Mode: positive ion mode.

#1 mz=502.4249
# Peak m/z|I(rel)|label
81.070|0.09|C6H9+
82.066|0.08|C5H8N+
83.086|0.06|C6H11+
89.060|0.08|
91.055|0.07|C7H7+
93.070|0.12|C7H9+
95.086|0.11|C7H11+
105.070|0.17|C8H9+
107.086|0.14|C8H11+
109.101|0.08|C8H13+
119.086|0.08|C9H11+
121.101|0.09|C9H13+
123.081|0.09|C8H11O+
133.101|0.84|C10H13+
147.080|0.12|C10H11O+
147.117|0.14|C11H15+
150.091|0.30|C9H12NO+
150.128|0.19|C10H16N+
164.107|0.41|C10H14NO+
164.143|0.10|C11H18N+
165.091|0.35|C10H13O2+
165.127|0.15|C11H17O+
181.170|0.10|
182.118|1.00|C10H16NO2+
182.154|0.23|C11H20NO+
338.341|0.07|C22H44NO+
470.433|0.06|
502.426|0.16|C32H56NO3+ precursor
Call: C32H56NO3+; most likely C32H55NO3 as [M+H]+. No structure assigned. Elutes at 14.5 min.

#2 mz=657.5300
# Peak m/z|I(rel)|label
81.071|0.20|C6H9+
83.086|0.10|C6H11+
85.102|0.11|C6H13+
93.070|0.10|C7H9+
95.086|0.22|C7H11+
97.102|0.10|C7H13+
99.081|0.16|C6H11O+
107.086|0.09|C8H11+
109.101|0.12|C8H13+
113.096|0.18|C7H13O+
121.102|0.20|C9H13+
123.117|0.08|C9H15+
133.101|0.10|C10H13+
139.112|0.20|C9H15O+
141.127|0.10|C9H17O+
147.117|0.13|C11H15+
151.112|0.10|C10H15O+
165.127|0.12|C11H17O+
197.153|0.09|C12H21O2+
217.143|0.16|C11H21O4+
245.228|0.08|C18H29+
259.206|0.08|C18H27O+
263.237|0.09|C18H31O+
277.216|0.88|C18H29O2+
291.232|0.09|
295.227|0.53|C18H31O3+
309.242|1.00|C19H33O3+
327.254|0.08|C19H35O4+
Call: Tentative composition C38H73O8+. Elutes at 14.5 min.

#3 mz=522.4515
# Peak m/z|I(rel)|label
79.055|0.07|C6H7+
81.070|0.12|C6H9+
83.086|0.14|C6H11+
85.065|0.84|C5H9O+
93.070|0.17|C7H9+
95.086|0.11|C7H11+
97.102|0.23|C7H13+
107.086|0.24|C8H11+
109.065|0.08|C7H9O+
109.101|0.08|C8H13+
125.096|0.23|C8H13O+
135.081|0.24|C9H11O+
142.123|0.07|C8H16NO+
152.107|0.12|C9H14NO+
153.091|0.40|C9H13O2+
170.118|1.00|C9H16NO2+
185.096|0.07|C13H13O+
202.144|0.29|C10H20NO3+
203.128|0.16|C10H19O4+
321.314|0.12|
338.341|0.49|C22H44NO+
410.272|0.15|
412.287|0.36|
440.282|0.74|
453.313|0.07|
472.417|0.07|C31H54NO2+
481.309|0.23|
490.425|0.12|
Call: Tentative composition C32H60NO4+. Elutes at 14.6 min.

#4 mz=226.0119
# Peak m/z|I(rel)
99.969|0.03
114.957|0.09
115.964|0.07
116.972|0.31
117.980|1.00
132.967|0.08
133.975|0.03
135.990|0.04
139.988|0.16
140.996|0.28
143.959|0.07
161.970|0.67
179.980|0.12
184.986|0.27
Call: Likely inorganic or metal-containing ion. Elutes at 14.7 min.

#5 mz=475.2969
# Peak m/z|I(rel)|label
93.070|0.03|
119.086|0.04|
136.112|0.04|
137.096|0.05|C9H13O+
154.123|0.11|
155.126|0.04|
251.047|0.63|C12H12O4P+
307.109|0.63|C16H20O4P+
363.172|1.00|C20H28O4P+
419.234|0.26|C24H36O4P+
Call: [M+H]+ of C28H43O4P; best candidate, uncertain: bis(2,4-ditert-butylphenyl) hydrogen phosphate, CC(C)(C)c1ccc(OP(=O)(O)Oc2ccc(C(C)(C)C)cc2C(C)(C)C)c(C(C)(C)C)c1. Likely class: Organic phosphoric acids and derivatives. Elutes at 14.6 min.
Possible structures for C28H43O4P [M+H]+ (probability): bis(2,4-ditert-butylphenyl) hydrogen phosphate, CC(C)(C)c1ccc(OP(=O)(O)Oc2ccc(C(C)(C)C)cc2C(C)(C)C)c(C(C)(C)C)c1: 0.58; not listed: 0.42

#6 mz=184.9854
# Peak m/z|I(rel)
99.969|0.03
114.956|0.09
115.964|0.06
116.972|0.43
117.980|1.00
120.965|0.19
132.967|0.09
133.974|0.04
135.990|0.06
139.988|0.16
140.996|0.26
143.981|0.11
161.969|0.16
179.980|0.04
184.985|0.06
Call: Likely inorganic or metal-containing ion. Elutes at 14.5 min.

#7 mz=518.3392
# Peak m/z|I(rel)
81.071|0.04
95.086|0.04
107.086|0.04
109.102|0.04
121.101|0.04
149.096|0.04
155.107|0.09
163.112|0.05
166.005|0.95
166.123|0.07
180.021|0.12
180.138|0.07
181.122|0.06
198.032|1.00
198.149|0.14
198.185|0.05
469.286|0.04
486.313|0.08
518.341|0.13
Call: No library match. No formula scored well. Fragments with one fitting formula: 166.123 C10H16NO+, 163.112 C11H15O+, 155.107 C9H15O2+. Elutes at 14.6 min.

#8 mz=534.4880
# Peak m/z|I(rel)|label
81.071|0.05|C6H9+
93.070|0.04|C7H9+
95.086|0.05|C7H11+
133.101|0.04|
165.091|0.03|
182.154|0.68|C11H20NO+
214.180|1.00|C12H24NO2+
485.435|0.03|
502.463|0.10|C33H60NO2+
534.489|0.25|C34H64NO3+ precursor
Call: Tentative composition C34H64NO3+. Elutes at 14.6 min.

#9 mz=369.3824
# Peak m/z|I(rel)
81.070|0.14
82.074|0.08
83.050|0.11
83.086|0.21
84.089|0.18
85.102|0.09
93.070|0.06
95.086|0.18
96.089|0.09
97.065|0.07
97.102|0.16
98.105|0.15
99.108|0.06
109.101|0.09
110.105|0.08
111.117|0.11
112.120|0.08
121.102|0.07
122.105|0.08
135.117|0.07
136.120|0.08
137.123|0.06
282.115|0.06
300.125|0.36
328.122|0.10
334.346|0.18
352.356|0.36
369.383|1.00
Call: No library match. No formula scored well. Losses from the precursor: NH3 to 352.356, H2O + NH3 to 334.346. Fragments with one fitting formula: 135.117 C10H15+, 121.102 C9H13+, 111.117 C8H15+, 109.101 C8H13+, 97.102 C7H13+, 97.065 C6H9O+, 95.086 C7H11+, 93.070 C7H9+, 85.102 C6H13+, 83.086 C6H11+, 83.050 C5H7O+, 81.070 C6H9+. Elutes at 14.5 min.

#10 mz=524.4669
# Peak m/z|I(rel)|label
81.070|0.10|C6H9+
83.086|0.13|C6H11+
86.061|0.97|C4H8NO+
89.060|0.55|
93.071|0.07|C7H9+
95.086|0.13|C7H11+
97.102|0.09|C7H13+
101.097|0.10|C6H13O+
107.086|0.75|C8H11+
109.101|0.10|C8H13+
119.086|0.08|C9H11+
123.117|0.06|C9H15+
130.087|0.06|C6H12NO2+
133.102|0.06|C10H13+
145.122|0.14|C8H17O2+
151.112|0.18|C10H15O+
172.089|0.10|
173.118|0.06|C9H17O3+
187.088|0.20|
187.112|0.07|C13H15O+
204.100|0.07|
204.159|0.85|C10H22NO3+
321.317|0.06|C22H41O+
338.342|0.18|C22H44NO+
362.341|1.00|
364.357|0.12|
406.368|0.09|C26H48NO2+
524.470|0.74|C32H62NO4+ precursor
Call: Composition C32H62NO4+; not identified further. This ion alone may not settle the call. Elutes at 14.7 min.

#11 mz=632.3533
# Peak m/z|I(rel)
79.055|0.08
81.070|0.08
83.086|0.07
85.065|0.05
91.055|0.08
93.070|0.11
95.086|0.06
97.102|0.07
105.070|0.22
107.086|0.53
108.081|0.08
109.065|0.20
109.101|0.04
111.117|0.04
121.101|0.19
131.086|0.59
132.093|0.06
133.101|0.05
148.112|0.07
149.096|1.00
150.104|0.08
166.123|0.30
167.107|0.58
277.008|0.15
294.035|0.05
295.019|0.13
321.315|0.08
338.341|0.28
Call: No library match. No formula scored well. Fragments with one fitting formula: 166.123 C10H16NO+, 149.096 C10H13O+, 148.112 C10H14N+, 131.086 C10H11+, 121.101 C9H13+, 109.065 C7H9O+, 108.081 C7H10N+, 107.086 C8H11+, 105.070 C8H9+, 97.102 C7H13+, 95.086 C7H11+, 93.070 C7H9+, 91.055 C7H7+, 83.086 C6H11+, 81.070 C6H9+, 79.055 C6H7+. Elutes at 14.6 min.

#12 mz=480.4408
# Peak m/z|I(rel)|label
81.070|0.09|C6H9+
83.086|0.07|C6H11+
86.061|0.34|C4H8NO+
88.076|0.12|C4H10NO+
95.086|0.10|C7H11+
97.102|0.04|C7H13+
101.096|0.04|C6H13O+
109.101|0.06|C8H13+
121.101|0.03|
123.117|0.03|
160.133|0.44|C8H18NO2+
345.315|0.09|
362.341|0.86|
363.325|0.06|
364.357|0.07|
480.440|1.00|C30H58NO3+ precursor
Call: Tentative composition C30H58NO3+. Elutes at 14.7 min.

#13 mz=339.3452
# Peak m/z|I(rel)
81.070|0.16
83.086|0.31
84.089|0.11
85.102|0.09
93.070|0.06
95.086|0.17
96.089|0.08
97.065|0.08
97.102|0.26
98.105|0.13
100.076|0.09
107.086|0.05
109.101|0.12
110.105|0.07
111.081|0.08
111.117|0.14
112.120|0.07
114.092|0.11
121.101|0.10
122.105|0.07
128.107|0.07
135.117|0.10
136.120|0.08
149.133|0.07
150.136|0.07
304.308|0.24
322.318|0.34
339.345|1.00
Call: Composition C22H44NO+; not identified further. Likely class: Fatty Acyls. The selected precursor is its M+1 isotope peak. Elutes at 14.6 min.

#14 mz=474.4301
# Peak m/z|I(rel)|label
79.055|0.04|
80.050|0.08|C5H6N+
81.070|0.08|C6H9+
83.086|0.04|C6H11+
85.065|0.05|C5H9O+
89.060|0.03|
91.055|0.06|C7H7+
93.070|0.23|C7H9+
95.086|0.15|C7H11+
105.070|0.07|C8H9+
107.071|0.07|
107.086|0.04|C8H11+
109.102|0.10|C8H13+
111.081|0.04|
119.086|0.20|C9H11+
121.101|0.04|
122.097|0.11|C8H12N+
136.112|0.44|C9H14N+
137.096|0.28|C9H13O+
152.071|0.05|C8H10NO2+
154.123|1.00|C9H16NO+
154.157|0.05|
251.047|0.06|
307.109|0.05|
338.342|0.12|C22H44NO+
363.172|0.08|
456.429|0.04|
474.431|0.60|C31H56NO2+ precursor
Call: Tentative composition C31H56NO2+. Elutes at 14.5 min.

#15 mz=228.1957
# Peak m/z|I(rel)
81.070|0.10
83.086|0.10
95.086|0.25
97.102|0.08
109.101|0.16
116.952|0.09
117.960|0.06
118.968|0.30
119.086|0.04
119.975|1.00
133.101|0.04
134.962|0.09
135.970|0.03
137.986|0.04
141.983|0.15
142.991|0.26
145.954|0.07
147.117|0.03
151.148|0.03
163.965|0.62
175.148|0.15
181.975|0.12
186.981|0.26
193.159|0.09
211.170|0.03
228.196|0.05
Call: Tentative composition C13H26NO2+. Some main peaks are unassigned, so the spectrum may be mixed. Elutes at 14.7 min.

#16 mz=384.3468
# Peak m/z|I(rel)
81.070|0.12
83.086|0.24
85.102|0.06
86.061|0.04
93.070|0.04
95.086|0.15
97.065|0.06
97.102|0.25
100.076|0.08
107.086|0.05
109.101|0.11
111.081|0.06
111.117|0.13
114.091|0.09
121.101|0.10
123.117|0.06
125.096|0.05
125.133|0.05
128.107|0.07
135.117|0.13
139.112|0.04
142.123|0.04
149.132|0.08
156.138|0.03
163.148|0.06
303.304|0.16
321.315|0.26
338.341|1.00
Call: Composition C23H46NO3+; not identified further. Elutes at 14.6 min.

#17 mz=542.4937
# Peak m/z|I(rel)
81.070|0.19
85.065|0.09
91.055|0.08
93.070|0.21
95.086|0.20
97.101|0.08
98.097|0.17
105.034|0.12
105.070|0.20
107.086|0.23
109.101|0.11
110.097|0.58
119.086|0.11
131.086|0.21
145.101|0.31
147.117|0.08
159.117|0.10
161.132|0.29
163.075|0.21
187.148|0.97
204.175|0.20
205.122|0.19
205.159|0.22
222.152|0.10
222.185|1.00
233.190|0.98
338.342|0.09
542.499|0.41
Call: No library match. No formula scored well. Fragments with one fitting formula: 161.132 C12H17+, 159.117 C12H15+, 147.117 C11H15+, 145.101 C11H13+, 131.086 C10H11+, 119.086 C9H11+, 110.097 C7H12N+, 109.101 C8H13+, 107.086 C8H11+, 105.070 C8H9+, 98.097 C6H12N+, 97.101 C7H13+, 95.086 C7H11+, 93.070 C7H9+, 91.055 C7H7+, 85.065 C5H9O+, 81.070 C6H9+. Elutes at 14.5 min.

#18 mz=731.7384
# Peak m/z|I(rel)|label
81.071|0.12|C6H9+
83.086|0.18|C6H11+
85.102|0.04|C6H13+
86.061|0.03|
93.070|0.05|C7H9+
95.086|0.14|C7H11+
97.065|0.05|C6H9O+
97.102|0.18|C7H13+
100.076|0.04|C5H10NO+
107.086|0.05|C8H11+
109.101|0.10|C8H13+
111.081|0.04|
111.117|0.08|C8H15+
114.091|0.05|C6H12NO+
121.101|0.08|C9H13+
123.117|0.06|C9H15+
125.132|0.04|
128.107|0.05|C7H14NO+
135.117|0.08|C10H15+
139.112|0.03|
149.133|0.05|C11H17+
154.122|0.03|
156.138|0.04|
163.148|0.04|C12H19+
186.149|0.05|C10H20NO2+
331.336|0.13|C24H43+
349.346|0.27|C24H45O+
366.373|1.00|C24H48NO+
Call: A weak lead: FA 24:1 amide, C24H47NO, [2M+H]+. This ion alone may not settle the call. Elutes at 14.5 min.

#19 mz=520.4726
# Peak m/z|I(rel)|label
81.070|0.09|C6H9+
83.086|0.04|C6H11+
91.055|0.06|C7H7+
93.070|0.06|C7H9+
95.086|0.07|C7H11+
107.086|1.00|C8H11+
109.102|0.07|C8H13+
119.086|0.08|C9H11+
123.117|0.06|C9H15+
133.101|0.13|C10H13+
136.112|0.07|C9H14N+
150.128|0.05|C10H16N+
151.112|0.52|C10H15O+
166.005|0.05|
168.002|0.41|
168.138|0.50|C10H18NO+
182.018|0.05|
183.101|0.05|C10H15O3+
183.138|0.05|C11H19O2+
196.170|0.06|C12H22NO+
200.028|0.40|
200.164|0.73|C11H22NO2+
200.200|0.08|
228.196|0.08|C13H26NO2+
338.341|0.06|
470.433|0.04|
488.449|0.11|C32H58NO2+
520.471|0.27|C33H62NO3+ precursor
Call: C33H62NO3+; most likely C33H61NO3 as [M+H]+. No structure assigned. Elutes at 14.7 min.

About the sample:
Study organism: Microbiota
Instrument: Q Exactive
Run details: material: coral reef dissolved organic matter; method: Q Exactive
Data set: 190325 TX CU18 MCSMAC MeOH H20 FA
